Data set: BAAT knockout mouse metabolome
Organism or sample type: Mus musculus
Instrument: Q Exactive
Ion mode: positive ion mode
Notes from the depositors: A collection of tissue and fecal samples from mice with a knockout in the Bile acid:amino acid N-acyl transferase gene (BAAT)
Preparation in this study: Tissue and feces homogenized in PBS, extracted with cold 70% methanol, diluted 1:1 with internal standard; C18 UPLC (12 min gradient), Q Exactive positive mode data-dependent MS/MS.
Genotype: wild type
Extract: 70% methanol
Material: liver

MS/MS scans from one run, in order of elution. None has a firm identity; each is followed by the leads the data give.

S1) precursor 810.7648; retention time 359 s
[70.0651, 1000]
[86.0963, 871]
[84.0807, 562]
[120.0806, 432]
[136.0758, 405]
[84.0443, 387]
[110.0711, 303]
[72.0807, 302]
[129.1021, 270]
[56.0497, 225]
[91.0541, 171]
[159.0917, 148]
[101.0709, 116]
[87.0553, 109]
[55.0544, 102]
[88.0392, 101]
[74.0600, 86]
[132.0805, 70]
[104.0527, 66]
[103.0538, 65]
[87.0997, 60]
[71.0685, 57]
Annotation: Low-mass fragments fit 159.0917 C10H11N2+, 132.0805 C9H10N+, 110.0711 C5H8N3+, 103.0538 C8H7+, 101.0709 C4H9N2O+, 91.0541 C7H7+, 88.0392 C3H6NO2+, 87.0553 C3H7N2O+, 86.0963 C5H12N+, 84.0807 C5H10N+, 84.0443 C4H6NO+, 74.0600 C3H8NO+, 72.0807 C4H10N+, 70.0651 C4H8N+, 56.0497 C3H6N+, 55.0544 C4H7+.

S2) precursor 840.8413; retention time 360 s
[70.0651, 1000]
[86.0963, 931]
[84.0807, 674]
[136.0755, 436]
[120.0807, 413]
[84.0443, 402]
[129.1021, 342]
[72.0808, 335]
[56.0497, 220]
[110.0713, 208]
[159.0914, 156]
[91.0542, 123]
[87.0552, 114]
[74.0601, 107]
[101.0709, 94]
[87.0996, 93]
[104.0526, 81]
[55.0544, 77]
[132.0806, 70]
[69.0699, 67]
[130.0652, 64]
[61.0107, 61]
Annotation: Low-mass fragments fit 159.0914 C10H11N2+, 132.0806 C9H10N+, 130.0652 C9H8N+, 110.0713 C5H8N3+, 101.0709 C4H9N2O+, 91.0542 C7H7+, 87.0552 C3H7N2O+, 86.0963 C5H12N+, 84.0807 C5H10N+, 84.0443 C4H6NO+, 74.0601 C3H8NO+, 72.0808 C4H10N+, 70.0651 C4H8N+, 69.0699 C5H9+, 56.0497 C3H6N+, 55.0544 C4H7+.

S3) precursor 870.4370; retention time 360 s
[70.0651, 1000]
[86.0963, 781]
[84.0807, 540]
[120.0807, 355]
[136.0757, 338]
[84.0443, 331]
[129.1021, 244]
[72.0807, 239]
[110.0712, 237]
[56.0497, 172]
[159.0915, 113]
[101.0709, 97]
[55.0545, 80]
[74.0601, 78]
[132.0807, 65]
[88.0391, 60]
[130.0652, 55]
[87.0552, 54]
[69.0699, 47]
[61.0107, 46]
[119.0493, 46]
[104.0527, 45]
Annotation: Low-mass fragments fit 159.0915 C10H11N2+, 132.0807 C9H10N+, 130.0652 C9H8N+, 110.0712 C5H8N3+, 101.0709 C4H9N2O+, 88.0391 C3H6NO2+, 87.0552 C3H7N2O+, 86.0963 C5H12N+, 84.0807 C5H10N+, 84.0443 C4H6NO+, 74.0601 C3H8NO+, 72.0807 C4H10N+, 70.0651 C4H8N+, 56.0497 C3H6N+, 55.0545 C4H7+.

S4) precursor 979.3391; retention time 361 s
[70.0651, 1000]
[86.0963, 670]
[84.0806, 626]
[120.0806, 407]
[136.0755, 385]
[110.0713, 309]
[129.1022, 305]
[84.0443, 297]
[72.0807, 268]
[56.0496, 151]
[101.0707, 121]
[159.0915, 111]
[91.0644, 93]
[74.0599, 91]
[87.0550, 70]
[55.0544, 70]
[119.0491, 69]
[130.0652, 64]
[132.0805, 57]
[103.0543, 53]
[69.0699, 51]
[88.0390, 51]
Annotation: Low-mass fragments fit 159.0915 C10H11N2+, 132.0805 C9H10N+, 130.0652 C9H8N+, 110.0713 C5H8N3+, 103.0543 C8H7+, 101.0707 C4H9N2O+, 88.0390 C3H6NO2+, 87.0550 C3H7N2O+, 86.0963 C5H12N+, 84.0806 C5H10N+, 84.0443 C4H6NO+, 74.0599 C3H8NO+, 72.0807 C4H10N+, 70.0651 C4H8N+, 69.0699 C5H9+, 56.0496 C3H6N+, 55.0544 C4H7+.

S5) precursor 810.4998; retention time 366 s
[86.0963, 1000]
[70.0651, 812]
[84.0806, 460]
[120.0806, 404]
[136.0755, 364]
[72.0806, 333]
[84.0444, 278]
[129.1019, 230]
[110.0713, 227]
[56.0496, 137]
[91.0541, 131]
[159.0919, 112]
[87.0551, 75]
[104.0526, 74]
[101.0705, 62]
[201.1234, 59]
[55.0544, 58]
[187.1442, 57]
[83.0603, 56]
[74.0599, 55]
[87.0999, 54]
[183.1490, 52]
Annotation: Ion formula probably C43H72NO13+. Another ion of the same compound would help confirm this. Estimated probability 0.63.
Assigned peaks: 55.0544 = C4H7+ | 56.0496 = C3H6N+ | 70.0651 = C4H8N+ | 72.0806 = C4H10N+ | 74.0599 = C3H8NO+ | 84.0444 = C4H6NO+ | 84.0806 = C5H10N+ | 86.0963 = C5H12N+ | 91.0541 = C7H7+

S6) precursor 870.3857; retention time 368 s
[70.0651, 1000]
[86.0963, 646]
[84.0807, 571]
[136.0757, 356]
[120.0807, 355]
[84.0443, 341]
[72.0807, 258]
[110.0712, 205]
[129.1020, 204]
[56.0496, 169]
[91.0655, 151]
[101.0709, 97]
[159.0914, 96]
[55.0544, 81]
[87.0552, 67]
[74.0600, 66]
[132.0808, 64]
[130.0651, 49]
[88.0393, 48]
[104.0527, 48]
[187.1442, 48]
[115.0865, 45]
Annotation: Low-mass fragments fit 159.0914 C10H11N2+, 132.0808 C9H10N+, 110.0712 C5H8N3+, 101.0709 C4H9N2O+, 87.0552 C3H7N2O+, 86.0963 C5H12N+, 84.0807 C5H10N+, 84.0443 C4H6NO+, 74.0600 C3H8NO+, 72.0807 C4H10N+, 70.0651 C4H8N+, 56.0496 C3H6N+, 55.0544 C4H7+.

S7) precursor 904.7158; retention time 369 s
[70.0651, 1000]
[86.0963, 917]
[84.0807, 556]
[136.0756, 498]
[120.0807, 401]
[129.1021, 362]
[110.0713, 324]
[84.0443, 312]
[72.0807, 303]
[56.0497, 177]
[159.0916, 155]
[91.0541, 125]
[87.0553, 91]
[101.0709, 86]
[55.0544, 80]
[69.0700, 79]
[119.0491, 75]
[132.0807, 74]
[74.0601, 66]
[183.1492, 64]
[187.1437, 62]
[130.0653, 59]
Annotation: Low-mass fragments fit 159.0916 C10H11N2+, 132.0807 C9H10N+, 130.0653 C9H8N+, 110.0713 C5H8N3+, 101.0709 C4H9N2O+, 91.0541 C7H7+, 87.0553 C3H7N2O+, 86.0963 C5H12N+, 84.0807 C5H10N+, 84.0443 C4H6NO+, 74.0601 C3H8NO+, 72.0807 C4H10N+, 70.0651 C4H8N+, 69.0700 C5H9+, 56.0497 C3H6N+, 55.0544 C4H7+.

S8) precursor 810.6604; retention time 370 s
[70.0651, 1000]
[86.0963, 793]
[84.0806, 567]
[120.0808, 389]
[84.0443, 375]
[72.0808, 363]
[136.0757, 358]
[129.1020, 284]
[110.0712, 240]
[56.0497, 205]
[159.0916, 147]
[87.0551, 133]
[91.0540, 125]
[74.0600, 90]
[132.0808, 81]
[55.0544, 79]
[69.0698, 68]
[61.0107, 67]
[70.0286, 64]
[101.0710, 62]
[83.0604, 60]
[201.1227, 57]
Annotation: Low-mass fragments fit 159.0916 C10H11N2+, 132.0808 C9H10N+, 110.0712 C5H8N3+, 101.0710 C4H9N2O+, 91.0540 C7H7+, 87.0551 C3H7N2O+, 86.0963 C5H12N+, 84.0806 C5H10N+, 84.0443 C4H6NO+, 83.0604 C4H7N2+, 74.0600 C3H8NO+, 72.0808 C4H10N+, 70.0651 C4H8N+, 70.0286 C3H4NO+, 69.0698 C5H9+, 56.0497 C3H6N+, 55.0544 C4H7+.

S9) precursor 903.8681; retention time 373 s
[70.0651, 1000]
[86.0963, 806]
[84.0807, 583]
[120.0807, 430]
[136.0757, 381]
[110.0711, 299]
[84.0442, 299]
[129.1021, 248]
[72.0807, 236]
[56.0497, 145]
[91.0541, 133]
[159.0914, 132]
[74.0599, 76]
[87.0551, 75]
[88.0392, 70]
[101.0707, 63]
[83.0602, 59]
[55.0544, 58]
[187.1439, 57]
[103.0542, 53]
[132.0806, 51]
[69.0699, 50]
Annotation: Low-mass fragments fit 159.0914 C10H11N2+, 132.0806 C9H10N+, 110.0711 C5H8N3+, 103.0542 C8H7+, 101.0707 C4H9N2O+, 91.0541 C7H7+, 88.0392 C3H6NO2+, 87.0551 C3H7N2O+, 86.0963 C5H12N+, 84.0807 C5H10N+, 84.0442 C4H6NO+, 83.0602 C4H7N2+, 74.0599 C3H8NO+, 72.0807 C4H10N+, 70.0651 C4H8N+, 56.0497 C3H6N+, 55.0544 C4H7+.

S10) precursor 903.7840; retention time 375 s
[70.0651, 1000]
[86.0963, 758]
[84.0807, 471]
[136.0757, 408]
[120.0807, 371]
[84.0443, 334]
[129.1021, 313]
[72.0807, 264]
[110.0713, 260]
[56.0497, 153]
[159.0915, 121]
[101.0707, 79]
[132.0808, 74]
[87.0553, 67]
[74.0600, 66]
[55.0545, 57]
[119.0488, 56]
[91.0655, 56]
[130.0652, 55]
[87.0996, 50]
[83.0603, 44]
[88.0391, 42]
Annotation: Low-mass fragments fit 159.0915 C10H11N2+, 132.0808 C9H10N+, 130.0652 C9H8N+, 110.0713 C5H8N3+, 101.0707 C4H9N2O+, 87.0553 C3H7N2O+, 86.0963 C5H12N+, 84.0807 C5H10N+, 84.0443 C4H6NO+, 74.0600 C3H8NO+, 72.0807 C4H10N+, 70.0651 C4H8N+, 56.0497 C3H6N+, 55.0545 C4H7+.

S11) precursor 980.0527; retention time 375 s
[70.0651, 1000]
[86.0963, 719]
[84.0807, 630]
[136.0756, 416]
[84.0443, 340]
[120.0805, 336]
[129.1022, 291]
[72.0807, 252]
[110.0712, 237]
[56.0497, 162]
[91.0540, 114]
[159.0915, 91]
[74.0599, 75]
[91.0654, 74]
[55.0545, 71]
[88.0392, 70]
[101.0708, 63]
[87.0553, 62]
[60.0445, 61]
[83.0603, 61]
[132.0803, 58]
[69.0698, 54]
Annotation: Low-mass fragments fit 159.0915 C10H11N2+, 132.0803 C9H10N+, 110.0712 C5H8N3+, 101.0708 C4H9N2O+, 91.0540 C7H7+, 88.0392 C3H6NO2+, 87.0553 C3H7N2O+, 86.0963 C5H12N+, 84.0807 C5H10N+, 84.0443 C4H6NO+, 83.0603 C4H7N2+, 74.0599 C3H8NO+, 72.0807 C4H10N+, 70.0651 C4H8N+, 69.0698 C5H9+, 60.0445 C2H6NO+, 56.0497 C3H6N+, 55.0545 C4H7+.

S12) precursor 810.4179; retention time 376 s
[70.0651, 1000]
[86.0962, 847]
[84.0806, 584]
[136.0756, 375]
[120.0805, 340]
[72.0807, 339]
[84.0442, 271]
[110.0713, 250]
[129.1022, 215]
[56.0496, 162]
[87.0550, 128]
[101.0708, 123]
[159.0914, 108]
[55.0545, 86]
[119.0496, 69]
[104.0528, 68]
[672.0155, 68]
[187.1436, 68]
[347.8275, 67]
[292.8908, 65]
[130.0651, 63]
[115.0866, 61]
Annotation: Low-mass fragments fit 159.0914 C10H11N2+, 130.0651 C9H8N+, 115.0866 C5H11N2O+, 110.0713 C5H8N3+, 101.0708 C4H9N2O+, 87.0550 C3H7N2O+, 86.0962 C5H12N+, 84.0806 C5H10N+, 84.0442 C4H6NO+, 72.0807 C4H10N+, 70.0651 C4H8N+, 56.0496 C3H6N+, 55.0545 C4H7+.

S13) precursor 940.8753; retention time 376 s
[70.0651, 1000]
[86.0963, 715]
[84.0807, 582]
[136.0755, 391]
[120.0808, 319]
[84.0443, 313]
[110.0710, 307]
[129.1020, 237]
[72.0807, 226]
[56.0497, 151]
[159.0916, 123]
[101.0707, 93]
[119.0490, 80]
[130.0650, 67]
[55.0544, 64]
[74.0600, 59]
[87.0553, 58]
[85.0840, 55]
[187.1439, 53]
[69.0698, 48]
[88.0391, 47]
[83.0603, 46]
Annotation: Low-mass fragments fit 159.0916 C10H11N2+, 130.0650 C9H8N+, 110.0710 C5H8N3+, 101.0707 C4H9N2O+, 87.0553 C3H7N2O+, 86.0963 C5H12N+, 84.0807 C5H10N+, 84.0443 C4H6NO+, 74.0600 C3H8NO+, 72.0807 C4H10N+, 70.0651 C4H8N+, 56.0497 C3H6N+, 55.0544 C4H7+.

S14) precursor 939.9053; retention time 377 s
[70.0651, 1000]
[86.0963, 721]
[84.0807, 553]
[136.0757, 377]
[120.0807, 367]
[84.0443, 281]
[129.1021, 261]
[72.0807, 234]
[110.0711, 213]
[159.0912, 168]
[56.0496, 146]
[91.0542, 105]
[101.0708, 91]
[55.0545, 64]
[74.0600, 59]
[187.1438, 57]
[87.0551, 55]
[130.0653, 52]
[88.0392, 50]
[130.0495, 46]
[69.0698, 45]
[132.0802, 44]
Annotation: Low-mass fragments fit 159.0912 C10H11N2+, 130.0653 C9H8N+, 110.0711 C5H8N3+, 101.0708 C4H9N2O+, 91.0542 C7H7+, 88.0392 C3H6NO2+, 87.0551 C3H7N2O+, 86.0963 C5H12N+, 84.0807 C5H10N+, 84.0443 C4H6NO+, 74.0600 C3H8NO+, 72.0807 C4H10N+, 70.0651 C4H8N+, 56.0496 C3H6N+, 55.0545 C4H7+.

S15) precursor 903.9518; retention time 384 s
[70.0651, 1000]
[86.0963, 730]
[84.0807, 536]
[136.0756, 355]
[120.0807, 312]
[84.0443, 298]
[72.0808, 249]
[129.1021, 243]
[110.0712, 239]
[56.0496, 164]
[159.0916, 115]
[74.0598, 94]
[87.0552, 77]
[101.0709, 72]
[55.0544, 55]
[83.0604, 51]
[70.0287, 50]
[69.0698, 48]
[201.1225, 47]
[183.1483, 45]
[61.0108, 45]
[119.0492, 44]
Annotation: Low-mass fragments fit 159.0916 C10H11N2+, 110.0712 C5H8N3+, 101.0709 C4H9N2O+, 87.0552 C3H7N2O+, 86.0963 C5H12N+, 84.0807 C5H10N+, 84.0443 C4H6NO+, 83.0604 C4H7N2+, 74.0598 C3H8NO+, 72.0808 C4H10N+, 70.0651 C4H8N+, 70.0287 C3H4NO+, 56.0496 C3H6N+, 55.0544 C4H7+.

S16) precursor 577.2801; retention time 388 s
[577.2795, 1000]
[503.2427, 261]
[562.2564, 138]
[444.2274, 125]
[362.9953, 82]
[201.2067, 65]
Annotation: Ion formula probably C35H37N4O4+. Estimated probability 0.72.
Assigned peaks: 444.2274 = C27H30N3O3+ | 503.2427 = C32H31N4O2+ | 562.2564 = C34H34N4O4+• | 577.2795 = C35H37N4O4+ (precursor)
Structure candidates, most likely first: C=CC1=C(C)c2cc3[nH]c(cc4nc(cc5[nH]c(cc1[n+]2[CH2-])c(C)c5C=C)C(C)=C4CCC(=O)O)c(CCC(=O)O)c3C as [M+H]+ (0.33) | C=Cc1c(C)c2cc3c(C=C)c(C)c(cc4nc(cc5nc(cc1[nH]2)C(C)=C5CCC(=O)O)C(CCC(=O)O)=C4C)n3C as [M+H]+ (0.06) | C=Cc1c(C)c2cc3[nH]c(cc4nc(cc5nc(cc1[nH]2)C(C)=C5CCC(=O)OC)C(CCC(=O)O)=C4C)c(C)c3C=C as [M+H]+ (0.06) | C=CC1=C(C)c2cc3nc(cc4[nH]c(cc5[nH]c(cc1[n+]2C)c(C)c5C=C)c(C)c4CCC(=O)O)C(CCC(=O)O)=C3C as [M]+ (0.04) | not listed (0.51)

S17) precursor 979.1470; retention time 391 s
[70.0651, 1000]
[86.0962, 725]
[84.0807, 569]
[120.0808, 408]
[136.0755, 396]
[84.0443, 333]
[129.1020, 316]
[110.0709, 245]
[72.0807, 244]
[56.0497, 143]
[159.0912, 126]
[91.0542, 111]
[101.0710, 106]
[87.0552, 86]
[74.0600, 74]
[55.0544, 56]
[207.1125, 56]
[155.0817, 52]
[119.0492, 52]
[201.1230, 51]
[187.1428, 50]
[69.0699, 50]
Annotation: Low-mass fragments fit 159.0912 C10H11N2+, 155.0817 C7H11N2O2+, 110.0709 C5H8N3+, 101.0710 C4H9N2O+, 91.0542 C7H7+, 87.0552 C3H7N2O+, 86.0962 C5H12N+, 84.0807 C5H10N+, 84.0443 C4H6NO+, 74.0600 C3H8NO+, 72.0807 C4H10N+, 70.0651 C4H8N+, 56.0497 C3H6N+, 55.0544 C4H7+.

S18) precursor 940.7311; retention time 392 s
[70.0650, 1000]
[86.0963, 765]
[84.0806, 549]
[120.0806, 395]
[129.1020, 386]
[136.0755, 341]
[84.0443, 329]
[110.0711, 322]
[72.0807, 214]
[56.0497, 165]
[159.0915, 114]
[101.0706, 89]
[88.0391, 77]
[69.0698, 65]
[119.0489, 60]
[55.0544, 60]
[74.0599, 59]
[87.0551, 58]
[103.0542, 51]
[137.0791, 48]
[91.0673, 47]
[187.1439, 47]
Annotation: Low-mass fragments fit 159.0915 C10H11N2+, 110.0711 C5H8N3+, 103.0542 C8H7+, 101.0706 C4H9N2O+, 88.0391 C3H6NO2+, 87.0551 C3H7N2O+, 86.0963 C5H12N+, 84.0806 C5H10N+, 84.0443 C4H6NO+, 74.0599 C3H8NO+, 72.0807 C4H10N+, 70.0650 C4H8N+, 69.0698 C5H9+, 56.0497 C3H6N+, 55.0544 C4H7+.

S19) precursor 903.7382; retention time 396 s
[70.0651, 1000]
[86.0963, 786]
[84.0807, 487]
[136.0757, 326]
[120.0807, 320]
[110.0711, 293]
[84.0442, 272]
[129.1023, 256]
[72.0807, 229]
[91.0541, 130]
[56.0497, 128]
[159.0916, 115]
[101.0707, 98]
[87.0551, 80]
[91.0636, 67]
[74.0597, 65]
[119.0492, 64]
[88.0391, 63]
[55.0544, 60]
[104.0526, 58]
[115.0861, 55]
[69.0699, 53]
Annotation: Low-mass fragments fit 159.0916 C10H11N2+, 115.0861 C5H11N2O+, 110.0711 C5H8N3+, 101.0707 C4H9N2O+, 91.0541 C7H7+, 88.0391 C3H6NO2+, 87.0551 C3H7N2O+, 86.0963 C5H12N+, 84.0807 C5H10N+, 84.0442 C4H6NO+, 74.0597 C3H8NO+, 72.0807 C4H10N+, 70.0651 C4H8N+, 69.0699 C5H9+, 56.0497 C3H6N+, 55.0544 C4H7+.

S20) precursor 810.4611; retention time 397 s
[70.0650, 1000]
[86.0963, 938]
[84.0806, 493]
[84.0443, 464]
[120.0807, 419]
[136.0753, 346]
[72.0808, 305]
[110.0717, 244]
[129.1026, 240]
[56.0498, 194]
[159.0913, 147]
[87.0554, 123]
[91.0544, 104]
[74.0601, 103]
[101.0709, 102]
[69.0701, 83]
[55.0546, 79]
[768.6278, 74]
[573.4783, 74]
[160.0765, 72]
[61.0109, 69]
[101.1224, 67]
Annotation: Low-mass fragments fit 159.0913 C10H11N2+, 101.0709 C4H9N2O+, 91.0544 C7H7+, 87.0554 C3H7N2O+, 86.0963 C5H12N+, 84.0806 C5H10N+, 84.0443 C4H6NO+, 74.0601 C3H8NO+, 72.0808 C4H10N+, 70.0650 C4H8N+, 69.0701 C5H9+, 56.0498 C3H6N+, 55.0546 C4H7+.

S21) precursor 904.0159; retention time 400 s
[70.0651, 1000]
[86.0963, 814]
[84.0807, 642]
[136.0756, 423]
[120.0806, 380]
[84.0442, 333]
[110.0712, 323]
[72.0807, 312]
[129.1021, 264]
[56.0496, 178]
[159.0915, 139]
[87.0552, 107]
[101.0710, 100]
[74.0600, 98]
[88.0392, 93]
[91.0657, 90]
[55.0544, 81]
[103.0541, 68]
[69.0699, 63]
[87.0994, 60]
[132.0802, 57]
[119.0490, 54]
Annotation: Low-mass fragments fit 159.0915 C10H11N2+, 132.0802 C9H10N+, 110.0712 C5H8N3+, 103.0541 C8H7+, 101.0710 C4H9N2O+, 88.0392 C3H6NO2+, 87.0552 C3H7N2O+, 86.0963 C5H12N+, 84.0807 C5H10N+, 84.0442 C4H6NO+, 74.0600 C3H8NO+, 72.0807 C4H10N+, 70.0651 C4H8N+, 69.0699 C5H9+, 56.0496 C3H6N+, 55.0544 C4H7+.

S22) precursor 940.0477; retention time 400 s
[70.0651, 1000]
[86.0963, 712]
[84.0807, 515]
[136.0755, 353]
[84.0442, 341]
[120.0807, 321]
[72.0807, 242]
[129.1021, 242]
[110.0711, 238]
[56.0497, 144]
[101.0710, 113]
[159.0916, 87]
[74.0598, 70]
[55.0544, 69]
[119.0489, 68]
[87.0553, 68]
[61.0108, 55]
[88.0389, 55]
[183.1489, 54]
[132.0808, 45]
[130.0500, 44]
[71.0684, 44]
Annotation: Low-mass fragments fit 159.0916 C10H11N2+, 110.0711 C5H8N3+, 101.0710 C4H9N2O+, 88.0389 C3H6NO2+, 87.0553 C3H7N2O+, 86.0963 C5H12N+, 84.0807 C5H10N+, 84.0442 C4H6NO+, 74.0598 C3H8NO+, 72.0807 C4H10N+, 70.0651 C4H8N+, 56.0497 C3H6N+, 55.0544 C4H7+.
